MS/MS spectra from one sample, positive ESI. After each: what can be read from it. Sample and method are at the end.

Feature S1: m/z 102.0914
(58.0658,999) C3H8N+
(60.0815,218) C3H10N+
(62.9298,220)
(69.9125,95)
(86.0322,232)
Assignment: Ion formula C5H12NO+; adduct and structure open. A better scan would help confirm this. (p = 0.97). Eluted at 361 s. Energy setting: 35.

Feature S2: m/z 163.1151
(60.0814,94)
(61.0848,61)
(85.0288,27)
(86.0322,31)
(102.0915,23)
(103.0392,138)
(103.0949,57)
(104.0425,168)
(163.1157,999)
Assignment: Ion formula C7H16NO3+; adduct and structure open. What was isolated is the M+1 isotope of that ion. Eluted at 361 s. Energy setting: 35.

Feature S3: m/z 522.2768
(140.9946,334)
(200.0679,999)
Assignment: Candidate ion formulas, none certain: C24H41N3NaO8+ (score 0.23, explains 79%). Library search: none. Eluted at 370 s. Energy setting: 35.

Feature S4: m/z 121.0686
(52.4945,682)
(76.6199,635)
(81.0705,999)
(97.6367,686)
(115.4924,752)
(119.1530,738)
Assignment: Ion formula probably C4H10NO3+. What was isolated is the M+1 isotope of that ion. Eluted at 388 s. Energy setting: 35.

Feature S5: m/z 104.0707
(56.0500,105) C3H6N+
(58.0658,999) C3H8N+
(60.0818,101) C3H10N+
(62.9296,297)
(63.0140,89)
(86.0608,381) C4H8NO+
(104.0709,567) precursor
Assignment: Tentatively 3-aminoisobutanoic acid, CC(CN)C(=O)O or a related isomer (C4H9NO2, [M+H]+). (p = 0.56). Eluted at 390 s. Energy setting: 35.
Chance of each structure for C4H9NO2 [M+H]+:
- 3-aminoisobutanoic acid, CC(CN)C(=O)O (0.34)
- not listed (0.66)

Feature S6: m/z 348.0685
(97.0286,87) C5H5O2+
(136.0615,999) C5H6N5+
Assignment: Tentatively adenosine 5'-monophosphate, Nc1ncnc2c1ncn2C1OC(COP(=O)(O)O)C(O)C1O or a related isomer (C10H14N5O7P, [M+H]+). A better scan would help confirm this. (p = 0.54). Eluted at 393 s. Energy setting: 35.
Chance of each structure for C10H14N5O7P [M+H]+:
- adenosine 5'-monophosphate, Nc1ncnc2c1ncn2C1OC(COP(=O)(O)O)C(O)C1O (0.40)
- 2'-Adenylic acid, Nc1ncnc2c1ncn2C1OC(CO)C(O)C1OP(=O)(O)O (0.10)
- 7-(5-O-phosphono-ribofuranosyl)-7H-purin-2-amine, N=c1nc2ncn(C3OC(COP(=O)(O)O)C(O)C3O)c2c[nH]1 (0.04)
- 3'-AMP, Nc1ncnc2c1ncn2C1OC(CO)C(OP(=O)(O)O)C1O (0.04)
- not listed (0.42)

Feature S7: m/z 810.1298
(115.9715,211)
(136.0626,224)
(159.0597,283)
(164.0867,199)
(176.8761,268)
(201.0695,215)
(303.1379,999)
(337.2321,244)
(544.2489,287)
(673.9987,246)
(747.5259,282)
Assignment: [M+H]+ of C23H38N7O17P3S, probably Acetyl-CoA, CC(=O)SCCNC(=O)CCNC(=O)C(O)C(C)(C)COP(=O)(O)OP(=O)(O)OCC1OC(n2cnc3c(N)ncnc32)C(O)C1OP(=O)(O)O. Class: Fatty Acyls. (p = 0.86). Eluted at 397 s. Energy setting: 35.
Chance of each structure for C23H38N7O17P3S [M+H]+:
- Acetyl-CoA, CC(=O)SCCNC(=O)CCNC(=O)C(O)C(C)(C)COP(=O)(O)OP(=O)(O)OCC1OC(n2cnc3c(N)ncnc32)C(O)C1OP(=O)(O)O (0.86)
- not listed (0.14)

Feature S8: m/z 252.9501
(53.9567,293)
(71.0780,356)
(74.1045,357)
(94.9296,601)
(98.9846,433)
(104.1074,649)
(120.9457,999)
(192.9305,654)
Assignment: Reads as inorganic or metal-containing ion. (p = 0.80). Eluted at 397 s. Energy setting: 35.

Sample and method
Organism: Mus musculus
Acquired on: Thermo Q Exactive Orbitrap
Study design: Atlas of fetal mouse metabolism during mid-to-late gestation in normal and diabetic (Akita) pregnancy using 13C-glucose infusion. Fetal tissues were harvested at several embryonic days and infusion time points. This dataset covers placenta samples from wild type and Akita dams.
Sample metadata: material: placenta; genotype: Akita (diabetic dam); method: HILIC, polarity switching, 13C-glucose tracing; chromatography: HILIC; SeQuant ZIC-HILIC (150 x 2.1mm,5um)
Title: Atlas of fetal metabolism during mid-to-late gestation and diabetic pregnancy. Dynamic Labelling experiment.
